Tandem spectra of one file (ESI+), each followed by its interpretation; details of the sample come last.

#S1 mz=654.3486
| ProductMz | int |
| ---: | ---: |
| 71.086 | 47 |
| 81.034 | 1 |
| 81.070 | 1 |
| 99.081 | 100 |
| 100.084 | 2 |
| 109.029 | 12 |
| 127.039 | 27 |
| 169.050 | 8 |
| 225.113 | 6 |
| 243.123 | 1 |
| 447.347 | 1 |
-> By mass alone: 71.086 C5H11+. Formula candidates: C33H52NO12+ (96% of fragment height). Retention time: 5.6 min.

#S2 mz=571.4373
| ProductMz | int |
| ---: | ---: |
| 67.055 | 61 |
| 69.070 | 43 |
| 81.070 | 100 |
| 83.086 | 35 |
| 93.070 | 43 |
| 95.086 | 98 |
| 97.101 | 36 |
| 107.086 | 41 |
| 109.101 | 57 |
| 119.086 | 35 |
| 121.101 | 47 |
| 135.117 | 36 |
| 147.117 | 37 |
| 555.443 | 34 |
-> Ion formula probably C36H59O5+. (p = 0.77). Retention time: 5.8 min.
Peak assignments: 67.055 = C5H7+ | 69.070 = C5H9+ | 81.070 = C6H9+ | 83.086 = C6H11+ | 93.070 = C7H9+ | 95.086 = C7H11+ | 97.101 = C7H13+ | 107.086 = C8H11+ | 109.101 = C8H13+ | 119.086 = C9H11+

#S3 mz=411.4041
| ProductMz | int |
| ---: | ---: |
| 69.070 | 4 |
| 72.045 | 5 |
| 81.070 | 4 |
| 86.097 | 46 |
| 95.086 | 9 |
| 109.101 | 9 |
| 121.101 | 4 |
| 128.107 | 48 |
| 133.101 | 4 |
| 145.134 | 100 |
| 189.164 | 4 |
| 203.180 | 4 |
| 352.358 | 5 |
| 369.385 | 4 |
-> By mass alone: 109.101 C8H13+, 95.086 C7H11+, 86.097 C5H12N+. Retention time: 5.8 min.

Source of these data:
Acquired on: Q Exactive
Study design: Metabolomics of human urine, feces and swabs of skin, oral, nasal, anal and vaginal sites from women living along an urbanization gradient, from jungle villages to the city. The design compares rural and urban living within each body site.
Method: C18 positive ESI, Q Exactive
Run type: blank
Study: Amerindians UrbanizationGradient
Repository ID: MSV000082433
